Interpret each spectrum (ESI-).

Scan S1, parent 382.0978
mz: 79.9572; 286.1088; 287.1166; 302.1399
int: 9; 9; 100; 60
label: -; C16H16NO4- loss of CH4O3S; C16H17NO4-•; C17H20NO4- loss of SO3
What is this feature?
Ion formula probably C17H20NO7S-. (p = 0.68). Energy setting: 40.
Ranked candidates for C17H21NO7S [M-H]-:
- COc1cc2oc(C)c(C(=O)N3CCC(C)CC3)c2cc1OS(=O)(=O)O 17%
- something else 83%

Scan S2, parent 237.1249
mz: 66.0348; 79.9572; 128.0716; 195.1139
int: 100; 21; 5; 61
label: C4H4N- loss of C8H13NO3; -; C6H10NO2- loss of C6H7NO; C10H15N2O2- loss of C2H2O
Annotation?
Likely formula C12H18N2O3 ([M-H]-, ion C12H17N2O3-). Likely class: Carboxylic acids and derivatives. (p = 0.85). Energy setting: 40.
Ranked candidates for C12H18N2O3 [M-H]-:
- CC(=O)NC(CCCCn1cccc1)C(=O)O (in silico) 18%
- something else 82%

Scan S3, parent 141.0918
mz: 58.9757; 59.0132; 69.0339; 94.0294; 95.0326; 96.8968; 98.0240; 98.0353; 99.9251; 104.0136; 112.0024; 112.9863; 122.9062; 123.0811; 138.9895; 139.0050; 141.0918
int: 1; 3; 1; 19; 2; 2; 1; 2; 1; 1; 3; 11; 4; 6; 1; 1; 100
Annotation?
Ion formula probably C8H13O2-. Energy setting: 25.

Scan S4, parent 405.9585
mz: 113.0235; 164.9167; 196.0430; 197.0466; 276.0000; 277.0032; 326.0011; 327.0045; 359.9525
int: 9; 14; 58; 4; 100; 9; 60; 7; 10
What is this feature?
Precursor loses CH2O2 to 359.9525, SO3 to 326.0011. Energy setting: 25.

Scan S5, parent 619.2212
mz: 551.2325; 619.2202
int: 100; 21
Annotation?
Formula candidates: C34H35O11- (score 0.35, explains 74%); C22H39N2O18- (score 0.17, explains 74%). Energy setting: 20.

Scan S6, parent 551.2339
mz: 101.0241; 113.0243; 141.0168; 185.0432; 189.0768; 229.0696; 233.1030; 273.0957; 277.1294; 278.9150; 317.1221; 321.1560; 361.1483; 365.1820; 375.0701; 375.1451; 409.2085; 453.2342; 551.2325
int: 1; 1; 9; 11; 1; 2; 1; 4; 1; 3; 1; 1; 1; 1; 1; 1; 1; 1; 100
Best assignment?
Low-mass fragments fit 113.0243 C5H5O3-, 101.0241 C4H5O3-. Energy setting: 30.

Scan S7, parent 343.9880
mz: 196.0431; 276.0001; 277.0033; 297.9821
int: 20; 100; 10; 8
label: C9H10NO2S- loss of CHNaO5S; -; -; C9H9NNaO5S2- loss of CH2O2
What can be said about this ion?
Ion formula probably C10H11NNaO7S2-. This ion alone may not settle the call. (p = 0.85). Energy setting: 20.

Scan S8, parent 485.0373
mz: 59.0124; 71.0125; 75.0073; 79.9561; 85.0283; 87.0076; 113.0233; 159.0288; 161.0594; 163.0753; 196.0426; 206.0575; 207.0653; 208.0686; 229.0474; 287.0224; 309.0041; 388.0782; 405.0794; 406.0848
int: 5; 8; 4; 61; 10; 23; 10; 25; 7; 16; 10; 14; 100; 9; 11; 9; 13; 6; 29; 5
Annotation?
Reads as metal adduct ion. (p = 0.51). Energy setting: 50.

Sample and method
Species named by the depositors: Homo sapiens
Data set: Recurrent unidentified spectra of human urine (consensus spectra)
